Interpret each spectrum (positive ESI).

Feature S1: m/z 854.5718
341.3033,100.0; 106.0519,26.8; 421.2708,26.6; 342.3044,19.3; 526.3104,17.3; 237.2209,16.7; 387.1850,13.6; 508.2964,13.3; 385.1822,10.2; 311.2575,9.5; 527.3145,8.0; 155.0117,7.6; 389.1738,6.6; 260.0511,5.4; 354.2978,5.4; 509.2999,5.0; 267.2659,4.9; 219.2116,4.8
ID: Ion formula probably C43H85NO13P+. Retention time: 459 s.

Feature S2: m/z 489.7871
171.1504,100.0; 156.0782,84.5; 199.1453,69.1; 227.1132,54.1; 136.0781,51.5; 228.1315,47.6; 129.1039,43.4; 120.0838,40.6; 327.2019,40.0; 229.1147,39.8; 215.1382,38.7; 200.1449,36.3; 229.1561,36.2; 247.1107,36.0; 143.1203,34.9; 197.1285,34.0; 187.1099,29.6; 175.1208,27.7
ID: No confident match or formula. Retention time: 207 s.

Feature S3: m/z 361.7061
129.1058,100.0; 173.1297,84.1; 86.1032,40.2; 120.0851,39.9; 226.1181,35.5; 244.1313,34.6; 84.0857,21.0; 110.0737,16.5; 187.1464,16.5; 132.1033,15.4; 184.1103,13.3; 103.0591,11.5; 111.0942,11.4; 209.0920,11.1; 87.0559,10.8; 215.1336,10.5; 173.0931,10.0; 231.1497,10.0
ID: By mass alone: 87.0559 C3H7N2O+. Retention time: 223 s.

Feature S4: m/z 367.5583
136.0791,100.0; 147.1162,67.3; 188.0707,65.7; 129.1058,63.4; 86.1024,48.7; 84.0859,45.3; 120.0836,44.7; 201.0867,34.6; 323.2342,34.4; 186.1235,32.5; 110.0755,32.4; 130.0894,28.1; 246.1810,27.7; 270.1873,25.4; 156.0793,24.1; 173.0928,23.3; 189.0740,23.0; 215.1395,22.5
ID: By mass alone: 147.1162 C11H15+. Retention time: 201 s.

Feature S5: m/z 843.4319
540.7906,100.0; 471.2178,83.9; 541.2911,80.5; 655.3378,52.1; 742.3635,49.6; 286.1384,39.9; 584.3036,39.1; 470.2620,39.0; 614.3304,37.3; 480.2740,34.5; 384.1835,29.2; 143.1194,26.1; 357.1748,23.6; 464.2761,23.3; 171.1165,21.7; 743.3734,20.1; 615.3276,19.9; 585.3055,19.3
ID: By mass alone: 171.1165 C13H15+. Retention time: 271 s.

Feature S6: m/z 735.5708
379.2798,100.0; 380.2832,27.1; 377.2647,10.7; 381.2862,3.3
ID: Ion formula probably C42H80NaO8+. This scan alone may not settle the call. Retention time: 495 s.

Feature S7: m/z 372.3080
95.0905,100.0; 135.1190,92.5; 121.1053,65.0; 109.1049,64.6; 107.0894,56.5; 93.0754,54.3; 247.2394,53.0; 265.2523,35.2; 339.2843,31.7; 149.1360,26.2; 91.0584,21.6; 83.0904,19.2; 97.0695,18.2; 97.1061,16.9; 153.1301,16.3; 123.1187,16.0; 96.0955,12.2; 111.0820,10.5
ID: Ion formula C21H42NO4+; adduct and structure open. Much of the strong signal is not assigned to this ion. Retention time: 495 s.

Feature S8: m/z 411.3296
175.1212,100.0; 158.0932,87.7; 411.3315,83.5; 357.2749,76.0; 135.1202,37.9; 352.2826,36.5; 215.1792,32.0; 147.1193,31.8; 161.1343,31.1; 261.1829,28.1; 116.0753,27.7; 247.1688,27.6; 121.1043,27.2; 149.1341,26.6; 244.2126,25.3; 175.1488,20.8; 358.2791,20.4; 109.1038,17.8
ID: Ion C22H43N4O3+, likely [M+H]+ of C22H42N4O3; structure open. Retention time: 376 s.

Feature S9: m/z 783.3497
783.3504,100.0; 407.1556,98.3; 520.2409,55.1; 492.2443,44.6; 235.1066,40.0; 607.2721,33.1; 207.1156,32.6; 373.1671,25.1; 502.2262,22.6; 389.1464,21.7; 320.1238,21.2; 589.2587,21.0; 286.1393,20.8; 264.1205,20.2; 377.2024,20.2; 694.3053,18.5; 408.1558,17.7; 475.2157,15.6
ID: Ion formula probably C36H52N6NaO12+. This ion alone may not settle the call. (p = 0.60). Retention time: 206 s.
Peak assignments: 286.1393 C12H20N3O5+; 320.1238 C15H18N3O5+; 589.2587 C25H38N6NaO9+; 783.3504 C36H52N6NaO12+ (precursor)

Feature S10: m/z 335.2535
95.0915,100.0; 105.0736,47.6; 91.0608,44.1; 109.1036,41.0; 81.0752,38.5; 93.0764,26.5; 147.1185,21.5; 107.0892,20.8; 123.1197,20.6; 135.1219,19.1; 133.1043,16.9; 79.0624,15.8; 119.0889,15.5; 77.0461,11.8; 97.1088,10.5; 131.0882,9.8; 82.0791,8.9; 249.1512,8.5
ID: Ion formula probably C19H36NaO3+. This ion alone may not settle the call. Much of the strong signal is not assigned to this ion. Retention time: 477 s.

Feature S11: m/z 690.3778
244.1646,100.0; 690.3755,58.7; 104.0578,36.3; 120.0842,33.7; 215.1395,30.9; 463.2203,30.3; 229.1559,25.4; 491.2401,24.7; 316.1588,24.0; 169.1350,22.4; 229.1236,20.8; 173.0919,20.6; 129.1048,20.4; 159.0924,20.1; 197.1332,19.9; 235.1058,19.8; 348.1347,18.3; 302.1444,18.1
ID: By mass alone: 173.0919 C7H13N2O3+. Retention time: 238 s.

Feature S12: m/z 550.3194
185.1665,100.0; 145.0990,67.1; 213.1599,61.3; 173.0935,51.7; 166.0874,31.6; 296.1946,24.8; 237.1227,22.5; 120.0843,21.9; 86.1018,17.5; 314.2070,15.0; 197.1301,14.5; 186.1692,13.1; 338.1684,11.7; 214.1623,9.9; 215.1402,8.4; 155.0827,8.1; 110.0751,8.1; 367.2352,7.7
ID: Ion formula probably C27H44N5O7+. This ion alone may not settle the call. Retention time: 219 s.

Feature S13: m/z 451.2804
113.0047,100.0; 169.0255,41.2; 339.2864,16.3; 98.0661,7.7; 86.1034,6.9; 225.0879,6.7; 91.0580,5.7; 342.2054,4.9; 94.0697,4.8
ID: Ion formula probably C27H40NaO4+. This ion alone may not settle the call. Much of the strong signal is not assigned to this ion. Retention time: 472 s.

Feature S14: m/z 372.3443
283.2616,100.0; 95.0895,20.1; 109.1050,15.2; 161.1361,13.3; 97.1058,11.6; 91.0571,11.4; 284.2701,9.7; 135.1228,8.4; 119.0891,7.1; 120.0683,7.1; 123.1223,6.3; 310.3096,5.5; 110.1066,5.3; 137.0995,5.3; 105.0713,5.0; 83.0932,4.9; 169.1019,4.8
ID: Ion formula probably C22H46NO3+. Retention time: 463 s.

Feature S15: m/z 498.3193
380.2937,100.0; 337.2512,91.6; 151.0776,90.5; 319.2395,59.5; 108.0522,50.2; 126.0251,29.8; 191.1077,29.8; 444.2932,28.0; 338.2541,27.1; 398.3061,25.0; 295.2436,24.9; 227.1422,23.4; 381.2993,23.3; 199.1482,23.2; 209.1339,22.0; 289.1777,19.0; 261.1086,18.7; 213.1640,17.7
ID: Precursor loses C8H13NO5 to 295.2436. Retention time: 287 s.

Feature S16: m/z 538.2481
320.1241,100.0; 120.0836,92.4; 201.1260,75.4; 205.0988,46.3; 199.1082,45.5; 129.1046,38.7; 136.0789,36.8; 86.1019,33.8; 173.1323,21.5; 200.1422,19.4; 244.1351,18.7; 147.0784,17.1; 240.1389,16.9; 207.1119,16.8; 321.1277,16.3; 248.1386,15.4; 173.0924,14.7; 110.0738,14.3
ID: By mass alone: 173.1323 C13H17+, 173.0924 C7H13N2O3+. Retention time: 193 s.

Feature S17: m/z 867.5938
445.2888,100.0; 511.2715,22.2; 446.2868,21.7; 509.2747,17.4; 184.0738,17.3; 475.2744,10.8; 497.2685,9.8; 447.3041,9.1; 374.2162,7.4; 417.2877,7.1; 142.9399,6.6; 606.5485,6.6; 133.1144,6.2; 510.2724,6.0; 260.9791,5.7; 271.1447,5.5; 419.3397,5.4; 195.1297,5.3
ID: Ion formula probably C50H84NaO10+. (p = 0.73). Retention time: 521 s.
Peak assignments: 184.0738 C9H12O4+•

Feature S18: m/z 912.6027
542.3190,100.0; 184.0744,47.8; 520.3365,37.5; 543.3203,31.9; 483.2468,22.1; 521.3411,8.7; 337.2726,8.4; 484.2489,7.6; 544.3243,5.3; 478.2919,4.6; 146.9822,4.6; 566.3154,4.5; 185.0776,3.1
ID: Ion formula probably C44H93NNaO12P2+. This ion alone may not settle the call. Retention time: 379 s.

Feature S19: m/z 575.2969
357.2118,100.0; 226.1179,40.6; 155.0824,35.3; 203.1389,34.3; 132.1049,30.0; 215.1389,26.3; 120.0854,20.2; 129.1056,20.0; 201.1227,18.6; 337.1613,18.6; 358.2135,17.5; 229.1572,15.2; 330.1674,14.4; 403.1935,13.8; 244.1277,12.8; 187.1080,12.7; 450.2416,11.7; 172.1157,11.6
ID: Not annotated. Retention time: 224 s.

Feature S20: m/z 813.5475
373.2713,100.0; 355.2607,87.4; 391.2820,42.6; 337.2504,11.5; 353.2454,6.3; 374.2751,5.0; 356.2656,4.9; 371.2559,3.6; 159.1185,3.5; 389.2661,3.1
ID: Ion formula probably C48H77O10+. This ion alone may not settle the call. Retention time: 309 s.

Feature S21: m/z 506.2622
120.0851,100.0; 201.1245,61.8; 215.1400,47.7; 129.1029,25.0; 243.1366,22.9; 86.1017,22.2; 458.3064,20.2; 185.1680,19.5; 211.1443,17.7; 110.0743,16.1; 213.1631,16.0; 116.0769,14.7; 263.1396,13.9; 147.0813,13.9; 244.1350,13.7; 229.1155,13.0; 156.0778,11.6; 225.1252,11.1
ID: By mass alone: 129.1029 C6H13N2O+. Retention time: 247 s.

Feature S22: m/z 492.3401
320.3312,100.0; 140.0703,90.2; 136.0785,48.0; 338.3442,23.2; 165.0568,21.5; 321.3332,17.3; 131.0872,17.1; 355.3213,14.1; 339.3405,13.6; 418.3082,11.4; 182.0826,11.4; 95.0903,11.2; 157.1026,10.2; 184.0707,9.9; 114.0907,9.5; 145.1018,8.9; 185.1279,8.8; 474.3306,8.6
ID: Ion formula probably C25H51NO6P+. This scan alone may not settle the call. (p = 0.79). Retention time: 450 s.
Peak assignments: 114.0907 C6H12NO+; 140.0703 C7H10NO2+; 145.1018 C11H13+; 320.3312 C22H42N+; 355.3213 C22H43O3+; 418.3082 C22H45NO4P+ (loss of C3H6O2)

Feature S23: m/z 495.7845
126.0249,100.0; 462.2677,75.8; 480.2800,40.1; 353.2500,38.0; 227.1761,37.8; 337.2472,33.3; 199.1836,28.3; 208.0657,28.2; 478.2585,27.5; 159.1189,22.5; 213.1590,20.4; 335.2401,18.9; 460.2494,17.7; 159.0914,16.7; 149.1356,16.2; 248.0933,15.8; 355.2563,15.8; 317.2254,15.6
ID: By mass alone: 159.0914 C10H11N2+. Retention time: 273 s.

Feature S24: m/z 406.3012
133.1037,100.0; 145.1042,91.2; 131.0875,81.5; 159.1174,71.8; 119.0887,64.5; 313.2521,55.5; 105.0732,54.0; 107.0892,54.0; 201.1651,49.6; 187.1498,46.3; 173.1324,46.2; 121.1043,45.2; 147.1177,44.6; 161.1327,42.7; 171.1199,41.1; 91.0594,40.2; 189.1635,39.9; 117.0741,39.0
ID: Ion formula C25H41O4+; adduct and structure open. What was isolated is the M+1 isotope of that ion. Retention time: 476 s.

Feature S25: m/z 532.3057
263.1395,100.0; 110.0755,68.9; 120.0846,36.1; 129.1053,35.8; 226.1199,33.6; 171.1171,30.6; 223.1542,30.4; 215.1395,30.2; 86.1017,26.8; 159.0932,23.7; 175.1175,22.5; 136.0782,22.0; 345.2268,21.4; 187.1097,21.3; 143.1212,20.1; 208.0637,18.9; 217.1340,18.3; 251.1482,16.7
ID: By mass alone: 171.1171 C13H15+. Retention time: 240 s.

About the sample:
Organism: Mus musculus
Mass spectrometer: maXis 4G
Run details: treatment: taurocholic acid gavage; material: ileum; extract: methanol-water (7:3)
Title: Bile acids gavage experiment
Keywords: bile acids, mice
